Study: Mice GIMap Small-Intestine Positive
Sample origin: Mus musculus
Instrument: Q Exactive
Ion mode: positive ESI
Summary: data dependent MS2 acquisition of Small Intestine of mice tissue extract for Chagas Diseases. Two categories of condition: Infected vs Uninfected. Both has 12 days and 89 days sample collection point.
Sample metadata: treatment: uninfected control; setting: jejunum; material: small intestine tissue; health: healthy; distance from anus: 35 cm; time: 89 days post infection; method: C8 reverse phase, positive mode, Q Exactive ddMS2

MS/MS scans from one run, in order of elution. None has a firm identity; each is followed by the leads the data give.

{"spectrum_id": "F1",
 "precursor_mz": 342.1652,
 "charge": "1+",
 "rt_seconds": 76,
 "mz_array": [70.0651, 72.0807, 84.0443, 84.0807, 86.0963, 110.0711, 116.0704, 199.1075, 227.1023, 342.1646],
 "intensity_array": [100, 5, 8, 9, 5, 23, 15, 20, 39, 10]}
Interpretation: Likely Pro-Glu-Pro, O=C(O)CCC(NC(=O)C1CCCN1)C(=O)N1CCCC1C(=O)O or a close isomer (C15H23N3O6, [M+H]+). Class: Polypeptides. Confidence 0.73.
Candidates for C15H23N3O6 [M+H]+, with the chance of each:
- 0.73 Pro-Glu-Pro, O=C(O)CCC(NC(=O)C1CCCN1)C(=O)N1CCCC1C(=O)O
- 0.27 other
Peak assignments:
- 342.1646: precursor
- 227.1023: C10H15N2O4+
- 199.1075: C9H15N2O3+
- 116.0704: C5H10NO2+
- 110.0711: C5H8N3+
- 86.0963: C5H12N+
- 84.0807: C5H10N+
- 84.0443: C4H6NO+
- 72.0807: C4H10N+
- 70.0651: C4H8N+

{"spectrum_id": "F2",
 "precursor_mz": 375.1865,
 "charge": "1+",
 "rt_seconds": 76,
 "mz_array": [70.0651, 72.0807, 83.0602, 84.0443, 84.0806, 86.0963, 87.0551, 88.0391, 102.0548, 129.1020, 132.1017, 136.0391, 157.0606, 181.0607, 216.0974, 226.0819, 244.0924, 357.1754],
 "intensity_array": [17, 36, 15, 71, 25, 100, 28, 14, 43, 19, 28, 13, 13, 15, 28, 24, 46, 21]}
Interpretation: Tentatively Asn-Glu-Ile, CCC(C)C(NC(=O)C(CCC(=O)O)NC(=O)C(N)CC(N)=O)C(=O)O or a related isomer (C15H26N4O7, [M+H]+). Class: Polypeptides. Confidence 0.52.
Candidates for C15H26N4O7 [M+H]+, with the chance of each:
- 0.34 Asn-Glu-Ile, CCC(C)C(NC(=O)C(CCC(=O)O)NC(=O)C(N)CC(N)=O)C(=O)O
- 0.03 Asn-Glu-Leu, CC(C)CC(NC(=O)C(CCC(=O)O)NC(=O)C(N)CC(N)=O)C(=O)O
- 0.63 other
Peak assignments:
- 357.1754: C15H25N4O6+
- 244.0924: C9H14N3O5+
- 226.0819: C9H12N3O4+
- 216.0974: C8H14N3O4+
- 181.0607: C8H9N2O3+
- 157.0606: C6H9N2O3+
- 136.0391: C7H6NO2+
- 132.1017: C6H14NO2+
- 129.1020: C6H13N2O+
- 102.0548: C4H8NO2+
- 88.0391: C3H6NO2+
- 87.0551: C3H7N2O+
- 86.0963: C5H12N+
- 84.0806: C5H10N+
- 84.0443: C4H6NO+
- 83.0602: C4H7N2+
- 72.0807: C4H10N+
- 70.0651: C4H8N+

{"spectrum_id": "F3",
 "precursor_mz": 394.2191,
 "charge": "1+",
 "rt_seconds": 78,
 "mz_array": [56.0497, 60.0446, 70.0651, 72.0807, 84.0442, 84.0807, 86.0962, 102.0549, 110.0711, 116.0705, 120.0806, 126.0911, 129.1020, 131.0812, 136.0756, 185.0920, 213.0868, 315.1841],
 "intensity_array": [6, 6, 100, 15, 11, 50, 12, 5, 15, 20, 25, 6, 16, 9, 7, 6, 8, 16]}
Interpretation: By mass alone: 136.0756 C8H10NO+, 131.0812 C5H11N2O2+, 129.1020 C6H13N2O+, 126.0911 C7H12NO+, 120.0806 C8H10N+, 116.0705 C5H10NO2+, 110.0711 C5H8N3+, 86.0962 C5H12N+, 84.0807 C5H10N+, 84.0442 C4H6NO+, 72.0807 C4H10N+, 70.0651 C4H8N+, 60.0446 C2H6NO+, 56.0497 C3H6N+. Possible markers: 120.0806 (phenylalanine immonium), 84.0807 (lysine or pipecolate immonium), 70.0651 (proline immonium).
